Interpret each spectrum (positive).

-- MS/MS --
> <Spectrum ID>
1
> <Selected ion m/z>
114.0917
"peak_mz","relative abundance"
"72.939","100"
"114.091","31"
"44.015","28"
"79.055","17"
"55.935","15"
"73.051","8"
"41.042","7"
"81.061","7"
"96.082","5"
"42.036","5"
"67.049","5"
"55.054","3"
Mass differences fit H2O + NH3 to 79.055. Small ions: 96.082 C6H10N+. tR 0.1 min.

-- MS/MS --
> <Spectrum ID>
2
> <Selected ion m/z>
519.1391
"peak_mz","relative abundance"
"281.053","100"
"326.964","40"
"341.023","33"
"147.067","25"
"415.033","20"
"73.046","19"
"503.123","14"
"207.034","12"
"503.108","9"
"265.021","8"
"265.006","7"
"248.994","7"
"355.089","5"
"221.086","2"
Likely siloxane background ion. (p = 0.95). tR 0.4 min.

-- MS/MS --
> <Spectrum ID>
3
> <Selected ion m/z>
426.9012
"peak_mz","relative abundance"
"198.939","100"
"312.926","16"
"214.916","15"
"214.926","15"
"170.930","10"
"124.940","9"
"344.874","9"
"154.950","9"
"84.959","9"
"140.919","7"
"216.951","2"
Likely inorganic or metal-containing ion. (p = 0.80). tR 0.6 min.

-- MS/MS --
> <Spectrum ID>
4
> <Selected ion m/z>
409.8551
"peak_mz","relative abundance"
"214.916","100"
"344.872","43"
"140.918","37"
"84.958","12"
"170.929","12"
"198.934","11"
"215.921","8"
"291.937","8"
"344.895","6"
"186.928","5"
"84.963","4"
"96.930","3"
Likely inorganic or metal-containing ion. (p = 0.80). tR 0.6 min.

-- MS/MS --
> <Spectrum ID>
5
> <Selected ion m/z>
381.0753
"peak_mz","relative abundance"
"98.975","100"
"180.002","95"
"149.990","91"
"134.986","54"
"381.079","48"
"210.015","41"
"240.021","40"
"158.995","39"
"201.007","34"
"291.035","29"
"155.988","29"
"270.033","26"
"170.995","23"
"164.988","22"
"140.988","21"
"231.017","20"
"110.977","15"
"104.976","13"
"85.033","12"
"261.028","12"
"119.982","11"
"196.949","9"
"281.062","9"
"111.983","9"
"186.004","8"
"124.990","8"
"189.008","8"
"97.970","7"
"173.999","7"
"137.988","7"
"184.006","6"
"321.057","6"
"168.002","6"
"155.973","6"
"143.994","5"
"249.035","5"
Probably not a sample metabolite as such: calcium adduct ion, CaC9H25O11S+. (p = 0.56). tR 0.6 min.

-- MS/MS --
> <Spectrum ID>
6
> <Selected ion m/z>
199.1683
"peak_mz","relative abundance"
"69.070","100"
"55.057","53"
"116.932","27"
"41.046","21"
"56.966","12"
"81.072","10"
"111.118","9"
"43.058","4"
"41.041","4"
Best ion formula, uncertain: C12H23O2+. The call may need more than this one scan. Some main peaks are unassigned, so the spectrum may be mixed. tR 0.8 min.

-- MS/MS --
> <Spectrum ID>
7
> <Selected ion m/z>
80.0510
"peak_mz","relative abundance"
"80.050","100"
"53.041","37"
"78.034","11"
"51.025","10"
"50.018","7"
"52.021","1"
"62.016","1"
Mass differences fit HCN to 53.041. Composition C5H6N+; not identified further. tR 0.9 min.

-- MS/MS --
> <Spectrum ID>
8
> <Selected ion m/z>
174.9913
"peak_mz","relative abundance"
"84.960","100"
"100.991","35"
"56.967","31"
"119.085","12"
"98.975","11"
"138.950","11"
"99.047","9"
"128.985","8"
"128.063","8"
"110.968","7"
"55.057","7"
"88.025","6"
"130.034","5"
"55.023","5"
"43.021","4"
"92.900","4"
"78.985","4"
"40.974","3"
Likely inorganic or metal-containing ion. (p = 0.80). tR 0.9 min.

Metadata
MS platform: TripleTOF 5600
Study design: Untargeted metabolomics of soil samples was used to study how soil metabolites change under different nitrogen deposition conditions.
Run type: pooled QC
Method: positive mode, TripleTOF 5600
Title: Nitrogen deposition soil samples
Keywords: untargeted soil metabolomics
